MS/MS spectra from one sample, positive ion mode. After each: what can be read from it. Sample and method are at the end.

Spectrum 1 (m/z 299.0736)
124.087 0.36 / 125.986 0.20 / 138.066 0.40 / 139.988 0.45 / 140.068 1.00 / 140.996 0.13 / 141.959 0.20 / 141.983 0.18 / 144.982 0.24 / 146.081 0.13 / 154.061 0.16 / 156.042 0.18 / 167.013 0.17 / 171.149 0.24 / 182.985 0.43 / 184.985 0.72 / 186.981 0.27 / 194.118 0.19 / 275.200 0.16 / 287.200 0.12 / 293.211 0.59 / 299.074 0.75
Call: Low-mass fragments fit 146.081 C6H12NO3+, 138.066 C6H8N3O+, 124.087 C6H10N3+. Formula: undetermined. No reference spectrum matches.

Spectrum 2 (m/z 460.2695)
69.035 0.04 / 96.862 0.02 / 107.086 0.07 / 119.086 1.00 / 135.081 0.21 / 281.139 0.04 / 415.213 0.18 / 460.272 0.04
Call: Precursor loses C2H7N to 415.213. Candidate ion formulas, none certain: C26H38NO6+ (96% of fragment height). If C26H38NO6+: fragments: 415.213 C24H31O6+, 281.139 C15H21O5+, 135.081 C9H11O+, 119.086 C9H11+, 107.086 C8H11+. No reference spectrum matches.

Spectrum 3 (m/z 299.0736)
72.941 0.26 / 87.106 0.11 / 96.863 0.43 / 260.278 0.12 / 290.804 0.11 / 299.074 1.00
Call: Tentative composition C17H15O3S+. Much of the strong signal is not assigned to this ion.

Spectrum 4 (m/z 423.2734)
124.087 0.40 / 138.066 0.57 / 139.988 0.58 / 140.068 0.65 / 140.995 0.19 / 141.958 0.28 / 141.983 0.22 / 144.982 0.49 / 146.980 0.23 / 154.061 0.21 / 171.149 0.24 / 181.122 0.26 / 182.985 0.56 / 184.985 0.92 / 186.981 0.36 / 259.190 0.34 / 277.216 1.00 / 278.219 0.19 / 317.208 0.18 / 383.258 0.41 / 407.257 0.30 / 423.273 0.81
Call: Precursor loses C6H10O4 to 277.216. Low-mass fragments fit 124.087 C6H10N3+. Formula: undetermined. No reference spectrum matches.

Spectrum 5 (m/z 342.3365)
57.071 0.05 "C4H9+" / 71.087 0.03 / 85.102 0.02 / 95.086 0.02 / 96.863 0.02 / 283.264 1.00 "C18H35O2+" / 342.338 0.56 "precursor"
Call: [M]+ of C21H44NO2; probably hexadecanoylcholine, CCCCCCCCCCCCCCCC(=O)OCC[N+](C)(C)C or a near isomer.
Chance of each structure for C21H44NO2 [M]+: hexadecanoylcholine, CCCCCCCCCCCCCCCC(=O)OCC[N+](C)(C)C: 0.71; something else: 0.29

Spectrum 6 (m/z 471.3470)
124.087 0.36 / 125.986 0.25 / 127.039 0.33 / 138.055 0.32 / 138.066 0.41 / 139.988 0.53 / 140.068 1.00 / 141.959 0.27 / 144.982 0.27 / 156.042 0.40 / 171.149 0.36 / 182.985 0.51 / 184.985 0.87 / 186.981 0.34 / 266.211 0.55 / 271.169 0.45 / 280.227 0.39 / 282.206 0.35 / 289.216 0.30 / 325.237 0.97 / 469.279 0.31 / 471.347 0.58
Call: Ion formula C30H47O4+; adduct and structure open. A better scan would help confirm this. Much of the strong signal is not assigned to this ion.

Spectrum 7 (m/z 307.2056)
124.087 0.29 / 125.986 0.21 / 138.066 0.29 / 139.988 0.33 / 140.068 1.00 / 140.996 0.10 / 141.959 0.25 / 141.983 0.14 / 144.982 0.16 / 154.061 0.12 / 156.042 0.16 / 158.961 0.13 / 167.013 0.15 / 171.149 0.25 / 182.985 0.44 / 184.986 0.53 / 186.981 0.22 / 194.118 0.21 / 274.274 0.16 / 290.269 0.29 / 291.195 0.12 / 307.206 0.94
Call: Tentative composition C22H27O+. A better scan would help confirm this. Much of the strong signal is not assigned to this ion.

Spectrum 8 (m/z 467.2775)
57.035 0.04 "C3H5O+" / 57.071 0.20 "C4H9+" / 67.055 0.03 / 71.087 0.14 "C5H11+" / 81.071 0.07 "C6H9+" / 83.087 0.04 "C6H11+" / 85.102 0.08 "C6H13+" / 95.086 0.14 "C7H11+" / 96.862 0.06 / 97.102 0.03 / 98.985 0.13 "H4O4P+" / 109.102 0.05 "C8H13+" / 123.117 0.02 / 137.000 0.03 / 155.011 0.34 "C3H8O5P+" / 313.275 1.00 "C19H37O3+" / 393.243 0.05 "C19H38O6P+" / 449.267 0.31 "C22H42O7P+"
Call: Tentative composition C22H44O8P+. Likely class: Glycerophospholipids.

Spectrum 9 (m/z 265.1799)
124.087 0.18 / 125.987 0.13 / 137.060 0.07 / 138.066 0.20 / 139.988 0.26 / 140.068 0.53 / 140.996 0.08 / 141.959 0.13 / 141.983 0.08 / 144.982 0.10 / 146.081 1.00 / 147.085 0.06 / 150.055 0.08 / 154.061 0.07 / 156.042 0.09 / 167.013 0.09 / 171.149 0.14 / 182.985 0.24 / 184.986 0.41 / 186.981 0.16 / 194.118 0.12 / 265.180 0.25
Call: Ion formula C16H25O3+; adduct and structure open. A better scan would help confirm this. Much of the strong signal is not assigned to this ion.

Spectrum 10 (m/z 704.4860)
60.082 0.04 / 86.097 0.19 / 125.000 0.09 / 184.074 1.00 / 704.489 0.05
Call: Candidate ion formulas, none certain: C37H71NO9P+ (95% of fragment height). The first would be C37H70NO9P as [M+H]+. If C37H71NO9P+: assigned ions: 184.074 C5H15NO4P+, 125.000 C2H6O4P+, 86.097 C5H12N+, 60.082 C3H10N+. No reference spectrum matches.

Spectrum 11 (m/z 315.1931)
96.863 0.01 / 105.034 0.01 "C7H5O+" / 149.060 0.02 "C9H9O2+" / 315.194 1.00 "precursor"
Call: C18H28NaO3+; most likely C18H28O3 as [M+Na]+. No structure assigned. Another ion of the same compound would help confirm this.

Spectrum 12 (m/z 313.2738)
55.055 0.03 "C4H7+" / 57.035 0.11 "C3H5O+" / 57.071 0.31 "C4H9+" / 67.055 0.05 "C5H7+" / 69.071 0.05 "C5H9+" / 71.087 0.19 "C5H11+" / 81.071 0.10 "C6H9+" / 83.087 0.07 "C6H11+" / 85.102 0.14 "C6H13+" / 89.061 0.02 / 95.087 0.12 "C7H11+" / 96.862 0.07 / 97.102 0.05 "C7H13+" / 103.077 0.01 / 109.102 0.07 "C8H13+" / 111.118 0.01 / 123.118 0.02 "C9H15+" / 137.133 0.01 / 239.237 0.01 / 257.249 0.03 "C16H33O2+" / 313.275 1.00 "precursor"
Call: Probably MG 16:0, C19H38O4, as [M+H-H2O]+.

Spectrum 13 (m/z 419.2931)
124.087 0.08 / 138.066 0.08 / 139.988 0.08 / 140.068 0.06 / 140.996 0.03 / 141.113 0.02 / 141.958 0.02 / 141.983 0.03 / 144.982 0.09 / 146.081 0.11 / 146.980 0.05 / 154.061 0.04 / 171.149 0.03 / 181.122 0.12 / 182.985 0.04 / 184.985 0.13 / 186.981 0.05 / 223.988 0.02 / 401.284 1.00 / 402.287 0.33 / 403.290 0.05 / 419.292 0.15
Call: Precursor loses H2O to 401.284. Low-mass fragments fit 138.066 C6H8N3O+, 124.087 C6H10N3+. Formula: undetermined. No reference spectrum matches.

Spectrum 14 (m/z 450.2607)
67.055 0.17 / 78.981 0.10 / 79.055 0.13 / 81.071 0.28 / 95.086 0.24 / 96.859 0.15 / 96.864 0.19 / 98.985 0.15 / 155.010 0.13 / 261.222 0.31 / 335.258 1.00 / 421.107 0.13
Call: Low-mass fragments fit 95.086 C7H11+, 81.071 C6H9+, 79.055 C6H7+, 67.055 C5H7+. Formula: undetermined. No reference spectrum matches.

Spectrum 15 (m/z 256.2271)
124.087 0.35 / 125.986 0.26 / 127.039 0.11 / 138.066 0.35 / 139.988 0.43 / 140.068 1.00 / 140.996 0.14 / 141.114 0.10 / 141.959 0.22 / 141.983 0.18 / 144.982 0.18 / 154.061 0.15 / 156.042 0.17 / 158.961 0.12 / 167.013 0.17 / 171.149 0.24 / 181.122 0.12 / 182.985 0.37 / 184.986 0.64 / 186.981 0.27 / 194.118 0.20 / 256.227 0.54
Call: Ion formula C15H30NO2+; adduct and structure open. A better scan would help confirm this. Much of the strong signal is not assigned to this ion.
